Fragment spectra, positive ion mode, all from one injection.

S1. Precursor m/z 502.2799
1) 98.0601 88 C5H8NO+
2) 99.0441 19 C5H7O2+
3) 110.0965 33 C7H12N+
4) 128.1071 45 C7H14NO+
5) 141.0548 18 C7H9O3+
6) 145.1014 15 C11H13+
7) 154.0864 100 C8H12NO2+
8) 159.1171 15 C12H15+
9) 180.1386 20 C11H18NO+
10) 199.1484 17 C15H19+
11) 208.1335 17 C12H18NO2+
12) 268.1551 19 C14H22NO4+
13) 362.2336 24 C21H32NO4+
14) 442.2594 89 C26H36NO5+
Call: [M+H-H2O]+ of C28H41NO8; a weak lead is CC(=O)OC(C)C=CC(=O)NC1CC(C)C(CC=C(C)C=CC2OC(CC=O)CC3(CO3)C2O)OC1C or something close to it. Estimated probability 0.51. Retention time: 503 s.
Candidates for C28H41NO8 [M+H-H2O]+, with the chance of each: Thailanstatin D, CC(=O)OC(C)C=CC(=O)NC1CC(C)C(CC=C(C)C=CC2CC3(CO3)CC(CC(=O)O)O2)OC1C 0.19; CC(=O)OC(C)C=CC(=O)NC1CC(C)C(CC=C(C)C=CC2OC(CC=O)CC3(CO3)C2O)OC1C 0.07; Spliceostatin D, C=C1CC(CC(=O)O)OC(C=CC(C)=CCC2OC(C)C(NC(=O)C=CC(C)OC(C)=O)CC2C)C1O 0.06; other 0.68

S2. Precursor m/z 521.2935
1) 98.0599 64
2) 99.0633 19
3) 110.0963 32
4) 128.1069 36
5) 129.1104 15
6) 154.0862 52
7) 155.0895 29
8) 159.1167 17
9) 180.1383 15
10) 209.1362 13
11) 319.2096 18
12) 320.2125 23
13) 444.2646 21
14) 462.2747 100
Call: Likely formula C28H41NO8 ([M+H]+, ion C28H42NO8+). What was isolated is the M+1 isotope of that ion. Estimated probability 0.79. Retention time: 503 s.

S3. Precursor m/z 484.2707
1) 98.0600 100 C5H8NO+
2) 99.0441 20 C5H7O2+
3) 110.0964 23 C7H12N+
4) 128.1070 29 C7H14NO+
5) 154.0863 64 C8H12NO2+
6) 157.1013 18 C12H13+
7) 159.1171 18 C12H15+
8) 209.1329 18 C16H17+
9) 269.1541 19 C18H21O2+
10) 309.1855 26 C21H25O2+
11) 327.1960 26 C21H27O3+
12) 380.2589 31 C25H34NO2+
13) 406.2378 20 C26H32NO3+
14) 424.2487 50 C26H34NO4+
Call: [M+H-2H2O]+ of C28H41NO8; a weak lead is Thailanstatin D, CC(=O)OC(C)C=CC(=O)NC1CC(C)C(CC=C(C)C=CC2CC3(CO3)CC(CC(=O)O)O2)OC1C or something close to it. Estimated probability 0.50. Retention time: 504 s.

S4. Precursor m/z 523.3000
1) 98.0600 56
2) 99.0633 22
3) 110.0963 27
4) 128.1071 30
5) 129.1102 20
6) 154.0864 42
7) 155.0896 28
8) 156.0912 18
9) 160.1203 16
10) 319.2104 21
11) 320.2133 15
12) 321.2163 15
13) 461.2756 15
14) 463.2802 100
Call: Candidate ion formulas, none certain: C25H44N2NaO8+ 0.12. Low-mass fragments fit 154.0864 C8H12NO2+, 128.1071 C7H14NO+, 110.0963 C7H12N+, 98.0600 C5H8NO+. Retention time: 504 s.

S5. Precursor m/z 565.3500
1) 98.0601 34 C5H8NO+
2) 110.0965 9 C7H12N+
3) 128.1070 12 C7H14NO+
4) 145.1013 8 C11H13+
5) 154.0863 36 C8H12NO2+
6) 159.1170 12 C12H15+
7) 180.1386 8 C11H18NO+
8) 185.1327 6 C14H17+
9) 208.1334 10 C12H18NO2+
10) 268.1549 19 C14H22NO4+
11) 300.1965 10 C19H26NO2+
12) 318.2068 37 C19H28NO3+
13) 442.2592 22
14) 460.2692 100 C26H38NO6+
Call: Likely formula C30H45NO8 ([M+NH4]+, ion C30H49N2O8+). Estimated probability 0.79. Retention time: 504 s.
Candidates for C30H45NO8 [M+NH4]+, with the chance of each: CC(C=CC1CC2(CO2)CC(CC(=O)O)O1)=CCC1OC(C)C(NC(=O)C=CC(C)OC(=O)C(C)C)CC1C (in silico) 0.09; COC(=O)CC1CC2(CO2)C(C)C(C=CC(C)=CCC2OC(C)C(NC(=O)C=CC(C)OC(C)=O)CC2C)O1 0.06; CCC(=O)CC1CC2(CO2)C(O)C(C=CC(C)=CCC2OC(C)C(NC(=O)C=CC(C)OC(C)=O)CC2C)O1 0.06; other 0.79

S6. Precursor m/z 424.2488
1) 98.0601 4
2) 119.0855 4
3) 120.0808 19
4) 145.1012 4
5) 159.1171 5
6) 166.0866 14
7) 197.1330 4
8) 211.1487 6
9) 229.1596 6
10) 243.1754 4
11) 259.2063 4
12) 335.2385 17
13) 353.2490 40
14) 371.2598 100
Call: Ion formula C26H34NO4+; adduct and structure open. A better scan would help confirm this. Some main peaks are unassigned, so the spectrum may be mixed. Retention time: 505 s.

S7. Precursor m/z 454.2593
1) 95.0491 27 C6H7O+
2) 97.0648 19 C6H9O+
3) 98.0600 100 C5H8NO+
4) 99.0440 28 C5H7O2+
5) 121.0648 36 C8H9O+
6) 145.1012 22 C11H13+
7) 154.0862 99 C8H12NO2+
8) 157.1012 18 C12H13+
9) 173.0962 27 C12H13O+
10) 185.0961 46 C13H13O+
11) 239.1431 17 C17H19O+
12) 279.1745 22 C20H23O+
13) 297.1850 23 C20H25O2+
14) 394.2376 27 C25H32NO3+
Call: Likely formula C27H39NO7 ([M+H-2H2O]+, ion C27H36NO5+). Estimated probability 0.75. Retention time: 505 s.
Candidates for C27H39NO7 [M+H-2H2O]+, with the chance of each: C=C1CC2(CO2)C(O)C(C=CC(C)=CCC2OC(C)C(NC(=O)C=CC(C)OC(C)=O)CC2C)O1 0.32; other 0.68

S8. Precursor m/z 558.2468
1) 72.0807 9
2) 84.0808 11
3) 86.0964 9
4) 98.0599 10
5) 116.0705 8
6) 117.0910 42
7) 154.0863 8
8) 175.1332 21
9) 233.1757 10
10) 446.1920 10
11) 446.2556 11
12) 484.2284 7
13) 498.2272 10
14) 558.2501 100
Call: Low-mass fragments fit 154.0863 C8H12NO2+, 117.0910 C6H13O2+, 116.0705 C5H10NO2+, 98.0599 C5H8NO+, 86.0964 C5H12N+, 84.0808 C5H10N+, 72.0807 C4H10N+. Retention time: 505 s.

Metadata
Species: Burkholderia
MS platform: Orbitrap ID-X
Run details: extract: butanol; method: Orbitrap ID-X LC-MS/MS; medium: 2S4G
Study: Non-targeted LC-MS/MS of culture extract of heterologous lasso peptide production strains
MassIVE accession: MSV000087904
